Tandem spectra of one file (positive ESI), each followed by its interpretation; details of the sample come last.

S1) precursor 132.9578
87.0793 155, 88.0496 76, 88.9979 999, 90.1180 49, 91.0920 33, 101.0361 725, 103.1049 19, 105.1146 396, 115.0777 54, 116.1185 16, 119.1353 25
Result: Reads as inorganic or metal-containing ion. This scan alone may not settle the call. Elutes at 592 s.

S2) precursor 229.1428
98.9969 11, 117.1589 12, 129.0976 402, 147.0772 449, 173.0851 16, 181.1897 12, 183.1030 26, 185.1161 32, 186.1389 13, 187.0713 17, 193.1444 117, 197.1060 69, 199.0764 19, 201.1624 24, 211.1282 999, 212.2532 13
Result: Ion formula probably C12H21O4+. This scan alone may not settle the call. Elutes at 593 s.

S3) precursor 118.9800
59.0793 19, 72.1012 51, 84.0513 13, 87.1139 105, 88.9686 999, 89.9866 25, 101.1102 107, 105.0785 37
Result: Reads as inorganic or metal-containing ion. This scan alone may not settle the call. Elutes at 593 s.

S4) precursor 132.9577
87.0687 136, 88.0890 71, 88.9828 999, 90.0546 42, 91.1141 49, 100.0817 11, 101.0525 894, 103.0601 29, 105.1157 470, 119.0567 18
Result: Reads as inorganic or metal-containing ion. This scan alone may not settle the call. Elutes at 593 s.

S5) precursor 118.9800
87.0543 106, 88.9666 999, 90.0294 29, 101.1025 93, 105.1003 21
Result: Reads as inorganic or metal-containing ion. This scan alone may not settle the call. Elutes at 594 s.

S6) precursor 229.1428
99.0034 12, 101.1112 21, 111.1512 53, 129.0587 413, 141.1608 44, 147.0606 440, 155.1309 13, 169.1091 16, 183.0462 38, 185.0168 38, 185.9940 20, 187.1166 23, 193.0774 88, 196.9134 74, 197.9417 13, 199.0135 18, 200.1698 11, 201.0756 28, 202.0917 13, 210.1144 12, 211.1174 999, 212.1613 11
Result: Ion formula C12H21O4+; adduct and structure open. This scan alone may not settle the call. Much of the strong signal is not assigned to this ion. Elutes at 594 s.

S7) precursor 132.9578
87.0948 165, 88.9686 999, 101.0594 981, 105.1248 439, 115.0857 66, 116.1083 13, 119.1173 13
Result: Reads as inorganic or metal-containing ion. This scan alone may not settle the call. Elutes at 594 s.

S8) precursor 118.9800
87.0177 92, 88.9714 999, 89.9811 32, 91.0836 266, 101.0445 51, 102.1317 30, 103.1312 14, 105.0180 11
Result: Reads as inorganic or metal-containing ion. This scan alone may not settle the call. Elutes at 595 s.

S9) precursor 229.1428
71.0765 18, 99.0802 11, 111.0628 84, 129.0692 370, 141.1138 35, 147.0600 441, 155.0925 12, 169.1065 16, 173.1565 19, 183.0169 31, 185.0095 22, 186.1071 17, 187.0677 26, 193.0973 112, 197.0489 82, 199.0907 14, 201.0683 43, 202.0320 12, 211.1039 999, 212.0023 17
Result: Ion formula C12H21O4+; adduct and structure open. This scan alone may not settle the call. Much of the strong signal is not assigned to this ion. Elutes at 595 s.

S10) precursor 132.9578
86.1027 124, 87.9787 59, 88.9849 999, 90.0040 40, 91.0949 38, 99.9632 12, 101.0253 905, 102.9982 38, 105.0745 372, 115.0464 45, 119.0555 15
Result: Reads as inorganic or metal-containing ion. This scan alone may not settle the call. Elutes at 595 s.

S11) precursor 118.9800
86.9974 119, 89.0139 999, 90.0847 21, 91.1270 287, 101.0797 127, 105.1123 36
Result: Reads as inorganic or metal-containing ion. This scan alone may not settle the call. Elutes at 596 s.

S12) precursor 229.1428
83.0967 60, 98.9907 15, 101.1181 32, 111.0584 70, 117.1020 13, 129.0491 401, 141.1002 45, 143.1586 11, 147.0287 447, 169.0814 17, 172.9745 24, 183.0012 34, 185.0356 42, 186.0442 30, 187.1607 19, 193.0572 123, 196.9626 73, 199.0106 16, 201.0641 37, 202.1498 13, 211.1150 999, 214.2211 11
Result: Ion formula probably C12H21O4+. This scan alone may not settle the call. Much of the strong signal is not assigned to this ion. Elutes at 596 s.

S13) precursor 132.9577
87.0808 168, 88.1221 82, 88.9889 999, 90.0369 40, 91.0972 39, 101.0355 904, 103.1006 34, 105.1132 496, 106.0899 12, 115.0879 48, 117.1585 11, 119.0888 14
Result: Reads as inorganic or metal-containing ion. This scan alone may not settle the call. Elutes at 597 s.

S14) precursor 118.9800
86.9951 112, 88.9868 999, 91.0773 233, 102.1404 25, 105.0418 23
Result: Reads as inorganic or metal-containing ion. This scan alone may not settle the call. Elutes at 597 s.

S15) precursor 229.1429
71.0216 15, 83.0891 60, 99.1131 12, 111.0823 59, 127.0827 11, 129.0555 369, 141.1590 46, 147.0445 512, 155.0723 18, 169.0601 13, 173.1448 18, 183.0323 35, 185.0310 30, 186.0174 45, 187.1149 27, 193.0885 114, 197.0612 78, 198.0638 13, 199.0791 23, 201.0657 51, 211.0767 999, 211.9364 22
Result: Ion formula probably C12H21O4+. This scan alone may not settle the call. Much of the strong signal is not assigned to this ion. Elutes at 597 s.

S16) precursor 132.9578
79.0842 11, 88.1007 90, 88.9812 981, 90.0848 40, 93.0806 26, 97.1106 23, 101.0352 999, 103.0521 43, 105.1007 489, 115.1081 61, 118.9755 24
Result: Reads as inorganic or metal-containing ion. This scan alone may not settle the call. Elutes at 597 s.

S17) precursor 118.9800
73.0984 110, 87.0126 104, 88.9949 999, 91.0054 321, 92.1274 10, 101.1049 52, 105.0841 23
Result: Reads as inorganic or metal-containing ion. This scan alone may not settle the call. Elutes at 598 s.

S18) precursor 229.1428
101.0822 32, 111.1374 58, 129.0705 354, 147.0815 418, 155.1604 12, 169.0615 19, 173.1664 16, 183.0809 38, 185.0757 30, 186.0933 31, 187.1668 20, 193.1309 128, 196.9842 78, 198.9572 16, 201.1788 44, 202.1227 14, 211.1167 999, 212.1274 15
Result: Ion formula probably C12H21O4+. This scan alone may not settle the call. Much of the strong signal is not assigned to this ion. Elutes at 598 s.

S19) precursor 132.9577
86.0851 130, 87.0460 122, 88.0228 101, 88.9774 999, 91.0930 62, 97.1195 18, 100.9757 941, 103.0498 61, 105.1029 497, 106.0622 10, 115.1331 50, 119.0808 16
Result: Reads as inorganic or metal-containing ion. This scan alone may not settle the call. Elutes at 598 s.

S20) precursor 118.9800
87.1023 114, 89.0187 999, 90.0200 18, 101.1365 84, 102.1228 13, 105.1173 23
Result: Reads as inorganic or metal-containing ion. This scan alone may not settle the call. Elutes at 599 s.

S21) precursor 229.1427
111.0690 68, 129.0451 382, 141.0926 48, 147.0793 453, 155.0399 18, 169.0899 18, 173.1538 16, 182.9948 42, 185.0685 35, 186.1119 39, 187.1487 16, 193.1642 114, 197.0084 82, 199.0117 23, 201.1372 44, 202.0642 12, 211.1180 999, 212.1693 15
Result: Ion formula probably C12H21O4+. This scan alone may not settle the call. Much of the strong signal is not assigned to this ion. Elutes at 599 s.

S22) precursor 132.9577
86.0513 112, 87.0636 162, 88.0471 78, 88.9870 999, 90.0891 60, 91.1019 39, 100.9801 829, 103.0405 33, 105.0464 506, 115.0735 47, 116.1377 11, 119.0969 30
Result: Reads as inorganic or metal-containing ion. Elutes at 600 s.

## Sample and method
Sample origin: Homo sapiens
Acquired on: LTQ Orbitrap Velos (Thermo Scientific)
Material: maternal plasma
Title: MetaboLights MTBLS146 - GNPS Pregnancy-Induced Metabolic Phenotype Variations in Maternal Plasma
Keywords: Homo sapiens
Repository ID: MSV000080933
